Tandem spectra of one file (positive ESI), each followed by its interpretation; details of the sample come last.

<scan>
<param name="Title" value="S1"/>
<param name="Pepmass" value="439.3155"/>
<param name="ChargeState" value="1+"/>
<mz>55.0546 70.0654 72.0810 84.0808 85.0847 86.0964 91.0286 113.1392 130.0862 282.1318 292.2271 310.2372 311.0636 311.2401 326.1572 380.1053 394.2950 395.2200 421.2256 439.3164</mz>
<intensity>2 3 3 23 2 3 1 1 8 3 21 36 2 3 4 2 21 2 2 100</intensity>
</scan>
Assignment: Ion formula probably C24H43N2O5+. A better scan would help confirm this. Confidence 0.73. Retention time: 206 s.
Annotated peaks: 439.3164 C24H43N2O5+ precursor; 394.2950 C23H40NO4+ (loss of CH3NO); 310.2372 C18H32NO3+ (loss of C6H11NO2); 292.2271 C18H30NO2+ (loss of C6H13NO3); 130.0862 C6H12NO2+; 91.0286 C5H3N2+; 86.0964 C5H12N+; 84.0808 C5H10N+; 72.0810 C4H10N+; 70.0654 C4H8N+; 55.0546 C4H7+

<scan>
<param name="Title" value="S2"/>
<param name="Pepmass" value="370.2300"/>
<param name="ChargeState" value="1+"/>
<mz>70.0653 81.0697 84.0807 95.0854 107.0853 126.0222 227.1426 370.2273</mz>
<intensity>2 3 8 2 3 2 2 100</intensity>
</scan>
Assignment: Small ions: 107.0853 C8H11+, 95.0854 C7H11+, 84.0807 C5H10N+, 81.0697 C6H9+, 70.0653 C4H8N+. Often a marker: 84.0807 (lysine or pipecolate immonium), 70.0653 (proline immonium); isomers are possible. Retention time: 207 s.

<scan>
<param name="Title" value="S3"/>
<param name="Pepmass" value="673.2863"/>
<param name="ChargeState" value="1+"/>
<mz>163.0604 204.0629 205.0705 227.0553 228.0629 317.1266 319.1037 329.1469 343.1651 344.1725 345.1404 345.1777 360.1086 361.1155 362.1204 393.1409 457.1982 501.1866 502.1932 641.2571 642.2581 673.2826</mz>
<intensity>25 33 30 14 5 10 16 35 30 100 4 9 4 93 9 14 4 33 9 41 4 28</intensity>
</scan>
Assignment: Ion formula probably C34H42N4NaO9+. A better scan would help confirm this. Confidence 0.73. Retention time: 205 s.
Annotated peaks: 673.2826 C34H42N4NaO9+ precursor; 641.2571 C33H38N4NaO8+ (loss of CH4O); 502.1932 C26H29N3NaO6+ (loss of C8H13NO3); 361.1155 C19H18N2NaO4+; 360.1086 C18H18NO7+; 344.1725 C20H23N3NaO+; 329.1469 C16H22N2NaO4+; 317.1266 C18H18N2NaO2+; 228.0629 C11H11NNaO3+; 205.0705 C8H13O6+; 204.0629 C9H11NNaO3+

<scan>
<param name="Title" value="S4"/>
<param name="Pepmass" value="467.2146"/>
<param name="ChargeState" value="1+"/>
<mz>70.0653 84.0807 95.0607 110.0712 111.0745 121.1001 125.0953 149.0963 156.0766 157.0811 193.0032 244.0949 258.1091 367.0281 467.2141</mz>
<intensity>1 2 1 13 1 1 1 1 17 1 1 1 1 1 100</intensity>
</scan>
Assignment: Ion formula C24H32N2NaO6+; adduct and structure open. This ion alone may not settle the call. Retention time: 204 s.

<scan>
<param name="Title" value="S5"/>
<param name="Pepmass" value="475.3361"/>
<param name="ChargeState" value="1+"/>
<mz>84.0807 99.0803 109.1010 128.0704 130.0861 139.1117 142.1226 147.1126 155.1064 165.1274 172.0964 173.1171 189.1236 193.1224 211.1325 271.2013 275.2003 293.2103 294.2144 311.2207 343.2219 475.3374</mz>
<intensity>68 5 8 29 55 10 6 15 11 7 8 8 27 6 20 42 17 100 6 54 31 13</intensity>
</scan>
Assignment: Ion formula probably C24H47N2O7+. Confidence 0.59. Retention time: 205 s.
Annotated peaks: 475.3374 C24H47N2O7+ precursor; 343.2219 C17H31N2O5+ (loss of C7H16O2); 311.2207 C18H31O4+ (loss of C6H16N2O3); 271.2013 C14H27N2O3+; 211.1325 C12H19O3+; 193.1224 C12H17O2+; 189.1236 C8H17N2O3+; 173.1171 C9H17O3+; 172.0964 C8H14NO3+; 165.1274 C11H17O+; 155.1064 C9H15O2+; 147.1126 C6H15N2O2+; 142.1226 C8H16NO+; 139.1117 C9H15O+; 130.0861 C6H12NO2+; 128.0704 C6H10NO2+; 109.1010 C8H13+; 99.0803 C6H11O+; 84.0807 C5H10N+

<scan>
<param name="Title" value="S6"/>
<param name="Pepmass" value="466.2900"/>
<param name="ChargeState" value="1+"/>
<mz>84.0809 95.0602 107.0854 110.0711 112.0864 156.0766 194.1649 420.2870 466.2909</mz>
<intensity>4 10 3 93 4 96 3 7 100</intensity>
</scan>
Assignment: Ion formula probably C24H40N3O6+. Likely class: Carboxylic acids and derivatives. Confidence 0.64. Retention time: 208 s.
Annotated peaks: 466.2909 C24H40N3O6+ precursor; 156.0766 C6H10N3O2+; 110.0711 C5H8N3+; 95.0602 C5H7N2+; 84.0809 C5H10N+

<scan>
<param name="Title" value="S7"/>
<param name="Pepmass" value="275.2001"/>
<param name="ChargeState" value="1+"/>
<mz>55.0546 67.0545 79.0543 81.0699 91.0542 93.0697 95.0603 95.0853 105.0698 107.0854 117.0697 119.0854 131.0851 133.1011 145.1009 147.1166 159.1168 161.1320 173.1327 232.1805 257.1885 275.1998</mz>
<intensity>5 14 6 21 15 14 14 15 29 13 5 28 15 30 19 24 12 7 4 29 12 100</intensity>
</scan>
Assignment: Small ions: 173.1327 C13H17+, 161.1320 C12H17+, 159.1168 C12H15+, 147.1166 C11H15+, 145.1009 C11H13+, 133.1011 C10H13+, 131.0851 C10H11+, 119.0854 C9H11+, 117.0697 C9H9+, 107.0854 C8H11+, 105.0698 C8H9+, 95.0853 C7H11+, 93.0697 C7H9+, 91.0542 C7H7+, 81.0699 C6H9+, 79.0543 C6H7+, 67.0545 C5H7+, 55.0546 C4H7+. Often a marker: 91.0542 (benzyl or tropylium); isomers are possible. Retention time: 207 s.

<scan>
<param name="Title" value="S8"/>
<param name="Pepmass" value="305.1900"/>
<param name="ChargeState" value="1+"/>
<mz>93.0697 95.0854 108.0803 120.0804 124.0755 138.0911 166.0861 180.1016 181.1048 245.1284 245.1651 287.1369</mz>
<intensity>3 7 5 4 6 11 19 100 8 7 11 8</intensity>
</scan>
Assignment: Small ions: 95.0854 C7H11+. Retention time: 203 s.

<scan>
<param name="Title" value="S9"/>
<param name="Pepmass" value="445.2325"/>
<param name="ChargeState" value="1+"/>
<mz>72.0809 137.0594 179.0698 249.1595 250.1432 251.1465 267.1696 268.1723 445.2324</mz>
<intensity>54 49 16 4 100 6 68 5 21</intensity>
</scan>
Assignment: Tentatively JBIR-94, COc1cc(CCC(=O)NCCCCNC(=O)CCc2ccc(O)c(OC)c2)ccc1O (C24H32N2O6, [M+H]+). Likely class: Phenols. Confidence 0.70. Retention time: 203 s.
Annotated peaks: 445.2324 C24H33N2O6+ precursor; 267.1696 C14H23N2O3+ (loss of C10H10O3); 250.1432 C14H20NO3+ (loss of C10H13NO3); 249.1595 C14H21N2O2+ (loss of C10H12O4); 179.0698 C10H11O3+; 137.0594 C8H9O2+; 72.0809 C4H10N+
Ranked candidates for C24H32N2O6 [M+H]+: JBIR-94, COc1cc(CCC(=O)NCCCCNC(=O)CCc2ccc(O)c(OC)c2)ccc1O 0.70; other 0.30

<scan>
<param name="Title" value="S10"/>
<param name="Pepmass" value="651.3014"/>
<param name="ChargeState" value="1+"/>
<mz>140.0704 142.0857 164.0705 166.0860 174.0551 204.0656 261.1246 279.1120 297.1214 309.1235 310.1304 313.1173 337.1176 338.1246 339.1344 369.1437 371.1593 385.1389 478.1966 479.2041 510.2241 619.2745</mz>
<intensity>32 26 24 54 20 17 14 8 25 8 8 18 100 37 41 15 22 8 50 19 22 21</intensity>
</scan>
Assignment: Ion C34H43N4O9+, likely [M+H]+ of C34H42N4O9; structure open. Confidence 0.87. Retention time: 205 s.
Annotated peaks: 619.2745 C33H39N4O8+ (loss of CH4O); 478.1966 C26H28N3O6+ (loss of C8H15NO3); 385.1389 C20H21N2O6+; 371.1593 C20H23N2O5+; 369.1437 C20H21N2O5+; 339.1344 C19H19N2O4+; 338.1246 C19H18N2O4+•; 337.1176 C19H17N2O4+; 313.1173 C17H17N2O4+; 309.1235 C18H17N2O3+; 297.1214 C14H19NO6+•; 279.1120 C17H15N2O2+; 261.1246 C17H15N3+•; 204.0656 C11H10NO3+; 174.0551 C10H8NO2+; 166.0860 C9H12NO2+; 164.0705 C9H10NO2+; 142.0857 C7H12NO2+; 140.0704 C7H10NO2+

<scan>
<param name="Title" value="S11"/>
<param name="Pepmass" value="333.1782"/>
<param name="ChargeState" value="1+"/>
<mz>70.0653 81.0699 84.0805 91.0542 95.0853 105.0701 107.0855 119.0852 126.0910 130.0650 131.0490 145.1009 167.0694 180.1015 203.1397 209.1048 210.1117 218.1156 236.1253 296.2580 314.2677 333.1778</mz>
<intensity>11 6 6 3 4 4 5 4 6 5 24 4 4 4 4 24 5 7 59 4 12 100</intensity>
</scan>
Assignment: Ion C16H26N2NaO4+, likely [M+Na]+ of C16H26N2O4; structure open. A better scan would help confirm this. Confidence 0.84. Retention time: 210 s.
Annotated peaks: 333.1778 C16H26N2NaO4+ precursor; 236.1253 C11H19NNaO3+ (loss of C5H7NO); 218.1156 C11H17NNaO2+ (loss of C5H9NO2); 210.1117 C11H16NO3+ (loss of C5H10NNaO); 209.1048 C11H15NO3+•; 180.1015 C10H14NO2+ (loss of C6H12NNaO2); 167.0694 C9H11O3+ (loss of C7H15N2NaO); 145.1009 C11H13+ (loss of C5H13N2NaO4); 131.0490 C9H7O+; 130.0650 C9H8N+; 126.0910 C7H12NO+; 119.0852 C9H11+; 107.0855 C8H11+; 105.0701 C8H9+; 95.0853 C7H11+; 91.0542 C7H7+; 84.0805 C5H10N+; 81.0699 C6H9+; 70.0653 C4H8N+

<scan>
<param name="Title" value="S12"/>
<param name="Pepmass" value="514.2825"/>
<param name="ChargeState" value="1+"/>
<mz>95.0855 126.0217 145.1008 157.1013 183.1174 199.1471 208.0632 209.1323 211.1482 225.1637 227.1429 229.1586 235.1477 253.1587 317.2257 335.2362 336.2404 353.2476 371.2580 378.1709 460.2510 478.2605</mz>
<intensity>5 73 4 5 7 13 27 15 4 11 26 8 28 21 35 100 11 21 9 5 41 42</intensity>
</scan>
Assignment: Tentatively 7-oxo-taurodeoxycholate, CC(CCC(=O)NCCS(=O)(=O)O)C1CCC2C3C(=O)CC4CC(O)CCC4(C)C3CC(O)C12C (C26H43NO7S, [M+H]+). Likely class: Steroids and steroid derivatives. Confidence 0.54. Retention time: 210 s.
Annotated peaks: 478.2605 C26H40NO5S+ (loss of 2 H2O); 460.2510 C26H38NO4S+ (loss of 3 H2O); 371.2580 C24H35O3+ (loss of C2H9NO4S); 353.2476 C24H33O2+ (loss of C2H11NO5S); 335.2362 C24H31O+ (loss of C2H13NO6S); 317.2257 C24H29+ (loss of C2H15NO7S); 253.1587 C18H21O+; 235.1477 C18H19+; 229.1586 C16H21O+; 227.1429 C16H19O+; 225.1637 C17H21+; 211.1482 C16H19+; 209.1323 C16H17+; 208.0632 C7H14NO4S+; 199.1471 C15H19+; 183.1174 C14H15+; 157.1013 C12H13+; 145.1008 C11H13+; 126.0217 C2H8NO3S+; 95.0855 C7H11+
Ranked candidates for C26H43NO7S [M+H]+: 7-oxo-taurodeoxycholate, CC(CCC(=O)NCCS(=O)(=O)O)C1CCC2C3C(=O)CC4CC(O)CCC4(C)C3CC(O)C12C 0.54; other 0.46

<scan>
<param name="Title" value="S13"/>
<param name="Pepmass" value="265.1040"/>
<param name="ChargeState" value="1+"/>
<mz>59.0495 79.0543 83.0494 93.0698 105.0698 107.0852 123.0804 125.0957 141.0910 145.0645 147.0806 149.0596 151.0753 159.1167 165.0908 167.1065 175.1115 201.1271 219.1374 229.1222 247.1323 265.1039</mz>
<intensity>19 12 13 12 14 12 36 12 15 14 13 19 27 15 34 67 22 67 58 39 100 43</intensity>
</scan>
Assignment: Ion C12H18NaO5+, likely [M+Na]+ of C12H18O5; structure open. A better scan would help confirm this. Confidence 0.85. Retention time: 203 s.
Annotated peaks: 265.1039 C12H18NaO5+ precursor; 167.1065 C10H15O2+ (loss of C2H3NaO3); 165.0908 C10H13O2+ (loss of C2H5NaO3); 151.0753 C9H11O2+ (loss of C3H7NaO3); 149.0596 C9H9O2+ (loss of C3H9NaO3); 147.0806 C10H11O+ (loss of C2H7NaO4); 145.0645 C10H9O+ (loss of C2H9NaO4); 141.0910 C8H13O2+ (loss of C4H5NaO3); 125.0957 C8H13O+ (loss of C4H5NaO4); 123.0804 C8H11O+ (loss of C4H7NaO4); 107.0852 C8H11+ (loss of C4H7NaO5); 105.0698 C8H9+ (loss of C4H9NaO5); 93.0698 C7H9+ (loss of C5H9NaO5); 83.0494 C5H7O+ (loss of C7H11NaO4); 79.0543 C6H7+ (loss of C6H11NaO5); 59.0495 C3H7O+

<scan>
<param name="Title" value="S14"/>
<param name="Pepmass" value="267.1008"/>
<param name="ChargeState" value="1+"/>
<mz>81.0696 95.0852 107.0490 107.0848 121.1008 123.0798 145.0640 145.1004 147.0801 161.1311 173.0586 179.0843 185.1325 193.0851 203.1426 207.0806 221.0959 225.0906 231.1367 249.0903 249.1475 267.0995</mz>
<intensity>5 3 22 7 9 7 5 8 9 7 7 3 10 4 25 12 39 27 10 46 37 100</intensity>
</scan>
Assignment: Mass differences fit H2O to 249.0903, C2H2O to 225.0906, CH2O2 to 221.0959, C2H4O2 to 207.0806. Small ions: 145.1004 C11H13+, 121.1008 C9H13+, 107.0490 C7H7O+, 95.0852 C7H11+, 81.0696 C6H9+. Retention time: 205 s.

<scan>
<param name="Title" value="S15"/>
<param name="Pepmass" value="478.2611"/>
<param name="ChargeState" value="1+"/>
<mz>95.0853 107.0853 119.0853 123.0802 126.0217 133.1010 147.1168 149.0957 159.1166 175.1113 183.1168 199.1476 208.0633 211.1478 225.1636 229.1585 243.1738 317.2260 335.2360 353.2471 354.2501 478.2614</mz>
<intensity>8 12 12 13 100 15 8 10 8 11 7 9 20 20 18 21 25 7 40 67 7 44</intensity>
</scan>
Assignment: Ion C26H40NO5S+, likely [M+H-2H2O]+ of C26H43NO7S; structure open. Likely class: Steroids and steroid derivatives. Confidence 0.74. Retention time: 204 s.
Annotated peaks: 478.2614 C26H40NO5S+ precursor; 353.2471 C24H33O2+ (loss of C2H7NO3S); 335.2360 C24H31O+ (loss of C2H9NO4S); 317.2260 C24H29+ (loss of C2H11NO5S); 243.1738 C17H23O+; 229.1585 C16H21O+; 225.1636 C17H21+; 211.1478 C16H19+; 208.0633 C7H14NO4S+; 199.1476 C15H19+; 183.1168 C14H15+; 175.1113 C12H15O+; 159.1166 C12H15+; 149.0957 C10H13O+; 147.1168 C11H15+; 133.1010 C10H13+; 126.0217 C2H8NO3S+; 123.0802 C8H11O+; 119.0853 C9H11+; 107.0853 C8H11+; 95.0853 C7H11+
Ranked candidates: CC(CCC(=O)NCCS(=O)(=O)O)C1CCC2C3C=CC4CC(=O)CCC4(C)C3CC(O)C12C as [M+H-H2O]+ (in silico) 0.07; CC(CCC(=O)NCCS(=O)(=O)O)C1CCC2=C3CCC4CC(=O)CCC4(C)C3C=CC21C as [M+H]+ (in silico) 0.04; other 0.89

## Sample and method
Sample origin: Mus musculus
MS platform: Q Exactive
Run details: sleep: sleep deprivation; strain: C57BL/6N; extract: methanol-water (1:1); time: pre sleep deprivation; method: C18 reverse phase, positive mode, Q Exactive; latitude and longitude as deposited: 42.06 N, 87.67 W; material: stool; treatment: MV
Title: ONR Primary - Stool
